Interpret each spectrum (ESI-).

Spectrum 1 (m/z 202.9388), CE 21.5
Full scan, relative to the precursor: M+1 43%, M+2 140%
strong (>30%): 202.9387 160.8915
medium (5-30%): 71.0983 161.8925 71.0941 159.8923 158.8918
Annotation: Reads as inorganic or metal-containing ion. Elutes at 37.2 min.

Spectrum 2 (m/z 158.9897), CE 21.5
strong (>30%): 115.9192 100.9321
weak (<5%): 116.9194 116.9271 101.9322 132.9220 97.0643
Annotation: Reads as inorganic or metal-containing ion. The spectrum may be mixed. Elutes at 37.2 min.

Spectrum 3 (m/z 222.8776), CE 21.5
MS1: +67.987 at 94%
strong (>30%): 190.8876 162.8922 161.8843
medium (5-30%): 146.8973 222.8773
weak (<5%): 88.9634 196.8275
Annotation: Reads as inorganic or metal-containing ion. Elutes at 37.2 min.

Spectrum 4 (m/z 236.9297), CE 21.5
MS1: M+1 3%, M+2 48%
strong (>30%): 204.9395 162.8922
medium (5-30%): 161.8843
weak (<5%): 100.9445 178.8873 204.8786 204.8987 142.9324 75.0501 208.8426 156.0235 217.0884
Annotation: Reads as inorganic or metal-containing ion. Elutes at 37.2 min.

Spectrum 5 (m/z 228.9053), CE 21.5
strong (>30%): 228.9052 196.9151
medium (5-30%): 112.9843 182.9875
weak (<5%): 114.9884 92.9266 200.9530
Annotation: Reads as inorganic or metal-containing ion. Elutes at 37.2 min.

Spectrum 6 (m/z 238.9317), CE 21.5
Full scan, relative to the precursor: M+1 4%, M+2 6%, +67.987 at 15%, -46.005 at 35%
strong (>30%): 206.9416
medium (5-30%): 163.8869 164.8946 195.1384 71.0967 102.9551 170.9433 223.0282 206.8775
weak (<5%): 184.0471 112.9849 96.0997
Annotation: Reads as inorganic or metal-containing ion. Elutes at 37.2 min.

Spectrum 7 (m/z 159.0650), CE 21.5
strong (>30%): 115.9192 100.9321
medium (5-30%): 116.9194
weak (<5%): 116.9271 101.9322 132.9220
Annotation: Reads as inorganic or metal-containing ion. The spectrum may be mixed. Elutes at 37.2 min.

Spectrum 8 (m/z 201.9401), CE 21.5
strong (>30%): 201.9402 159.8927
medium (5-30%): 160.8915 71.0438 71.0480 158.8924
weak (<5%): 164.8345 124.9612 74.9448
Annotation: Reads as inorganic or metal-containing ion. A better scan would help confirm this. Elutes at 37.3 min.

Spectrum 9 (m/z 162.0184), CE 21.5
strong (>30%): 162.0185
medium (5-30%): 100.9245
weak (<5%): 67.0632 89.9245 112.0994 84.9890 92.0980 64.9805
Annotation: Reads as inorganic or metal-containing ion. A better scan would help confirm this. The spectrum may be mixed. Elutes at 37.3 min.

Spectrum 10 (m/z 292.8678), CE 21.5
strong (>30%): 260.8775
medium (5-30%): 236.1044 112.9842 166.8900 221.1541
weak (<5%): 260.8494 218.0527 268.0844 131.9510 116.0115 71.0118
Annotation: Reads as inorganic or metal-containing ion. Elutes at 37.3 min.

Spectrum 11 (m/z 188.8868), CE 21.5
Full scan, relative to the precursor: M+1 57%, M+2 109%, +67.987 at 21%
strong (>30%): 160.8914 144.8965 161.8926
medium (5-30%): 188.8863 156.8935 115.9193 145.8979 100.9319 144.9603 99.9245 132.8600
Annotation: Reads as inorganic or metal-containing ion. Elutes at 37.3 min.

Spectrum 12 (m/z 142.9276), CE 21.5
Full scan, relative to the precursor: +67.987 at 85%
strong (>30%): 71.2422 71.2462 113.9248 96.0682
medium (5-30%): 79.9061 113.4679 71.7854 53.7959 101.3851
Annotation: Reads as inorganic or metal-containing ion. A better scan would help confirm this. Elutes at 37.3 min.

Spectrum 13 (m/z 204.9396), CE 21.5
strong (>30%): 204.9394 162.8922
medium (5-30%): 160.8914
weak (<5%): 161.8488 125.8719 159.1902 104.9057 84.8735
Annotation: Reads as inorganic or metal-containing ion. Elutes at 37.3 min.

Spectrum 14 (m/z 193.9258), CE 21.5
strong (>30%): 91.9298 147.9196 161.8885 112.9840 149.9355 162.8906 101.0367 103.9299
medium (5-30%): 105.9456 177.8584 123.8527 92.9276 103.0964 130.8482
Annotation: Reads as inorganic or metal-containing ion. The spectrum may be mixed. Elutes at 37.3 min.

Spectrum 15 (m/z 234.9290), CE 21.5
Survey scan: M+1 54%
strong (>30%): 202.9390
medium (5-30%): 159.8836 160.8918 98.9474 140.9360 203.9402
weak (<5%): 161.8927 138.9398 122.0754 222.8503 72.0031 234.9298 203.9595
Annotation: Reads as inorganic or metal-containing ion. Elutes at 37.3 min.

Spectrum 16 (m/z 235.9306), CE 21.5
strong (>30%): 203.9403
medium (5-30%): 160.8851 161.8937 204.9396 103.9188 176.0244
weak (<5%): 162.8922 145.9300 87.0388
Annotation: Reads as inorganic or metal-containing ion. Elutes at 37.3 min.

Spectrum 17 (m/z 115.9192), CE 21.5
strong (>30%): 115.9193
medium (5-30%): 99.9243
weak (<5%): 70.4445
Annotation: Reads as inorganic or metal-containing ion. A better scan would help confirm this. Elutes at 37.3 min.

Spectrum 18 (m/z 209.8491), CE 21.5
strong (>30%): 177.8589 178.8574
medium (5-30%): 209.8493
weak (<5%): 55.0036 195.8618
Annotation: Reads as inorganic or metal-containing ion. Elutes at 37.3 min.

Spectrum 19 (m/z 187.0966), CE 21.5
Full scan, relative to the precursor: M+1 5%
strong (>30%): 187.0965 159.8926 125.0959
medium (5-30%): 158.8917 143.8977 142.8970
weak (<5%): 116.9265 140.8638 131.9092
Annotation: Reads as inorganic or metal-containing ion. A better scan would help confirm this. Elutes at 37.3 min.

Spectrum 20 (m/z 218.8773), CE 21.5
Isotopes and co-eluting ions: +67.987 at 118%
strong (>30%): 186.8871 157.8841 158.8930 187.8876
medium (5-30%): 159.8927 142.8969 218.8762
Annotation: Reads as inorganic or metal-containing ion. Elutes at 37.3 min.

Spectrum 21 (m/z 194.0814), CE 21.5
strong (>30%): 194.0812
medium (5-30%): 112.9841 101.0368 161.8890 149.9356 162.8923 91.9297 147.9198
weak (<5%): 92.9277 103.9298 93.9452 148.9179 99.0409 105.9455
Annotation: Reads as inorganic or metal-containing ion. A better scan would help confirm this. The spectrum may be mixed. Elutes at 37.3 min.

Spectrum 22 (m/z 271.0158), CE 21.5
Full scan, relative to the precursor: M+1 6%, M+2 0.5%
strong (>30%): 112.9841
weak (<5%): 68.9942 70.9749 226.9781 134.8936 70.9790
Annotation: Reads as inorganic or metal-containing ion. Elutes at 37.4 min.

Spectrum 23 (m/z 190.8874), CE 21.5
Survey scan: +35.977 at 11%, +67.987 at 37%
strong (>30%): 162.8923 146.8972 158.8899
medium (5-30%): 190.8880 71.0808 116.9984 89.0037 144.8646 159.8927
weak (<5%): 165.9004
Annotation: Reads as inorganic or metal-containing ion. Elutes at 37.4 min.

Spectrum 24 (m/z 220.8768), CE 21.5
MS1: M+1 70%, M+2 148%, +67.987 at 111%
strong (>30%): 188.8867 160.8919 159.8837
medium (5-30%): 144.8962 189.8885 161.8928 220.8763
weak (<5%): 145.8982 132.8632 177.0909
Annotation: Reads as inorganic or metal-containing ion. Elutes at 37.4 min.

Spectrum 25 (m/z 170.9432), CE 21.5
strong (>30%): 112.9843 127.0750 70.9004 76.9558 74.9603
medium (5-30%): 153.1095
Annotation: Reads as inorganic or metal-containing ion. The spectrum may be mixed. Elutes at 37.4 min.

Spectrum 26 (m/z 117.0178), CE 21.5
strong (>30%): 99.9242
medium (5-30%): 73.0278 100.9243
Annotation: Reads as inorganic or metal-containing ion. A better scan would help confirm this. The spectrum may be mixed. Elutes at 37.4 min.

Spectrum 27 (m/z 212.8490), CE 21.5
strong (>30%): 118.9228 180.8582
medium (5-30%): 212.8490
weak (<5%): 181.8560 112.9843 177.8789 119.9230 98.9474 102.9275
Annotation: Reads as inorganic or metal-containing ion. The spectrum may be mixed. Elutes at 37.4 min.

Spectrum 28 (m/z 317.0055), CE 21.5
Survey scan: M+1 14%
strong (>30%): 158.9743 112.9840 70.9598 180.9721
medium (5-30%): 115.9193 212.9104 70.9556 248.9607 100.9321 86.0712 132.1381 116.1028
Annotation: Reads as inorganic or metal-containing ion. Elutes at 37.4 min.

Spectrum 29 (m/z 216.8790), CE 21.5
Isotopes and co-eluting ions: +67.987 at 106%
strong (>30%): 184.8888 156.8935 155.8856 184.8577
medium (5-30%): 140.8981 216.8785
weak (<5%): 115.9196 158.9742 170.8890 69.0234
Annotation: Reads as inorganic or metal-containing ion. Elutes at 37.5 min.

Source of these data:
Species: Solanum lycopersicum
Mass spectrometer: Thermo Q Exactive Plus Orbitrap
Method: C30 reversed phase, negative mode
Extract: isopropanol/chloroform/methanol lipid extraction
Treatment: hypoxia (48 h waterlogging)
Strain: Moneymaker
Material: roots
Sample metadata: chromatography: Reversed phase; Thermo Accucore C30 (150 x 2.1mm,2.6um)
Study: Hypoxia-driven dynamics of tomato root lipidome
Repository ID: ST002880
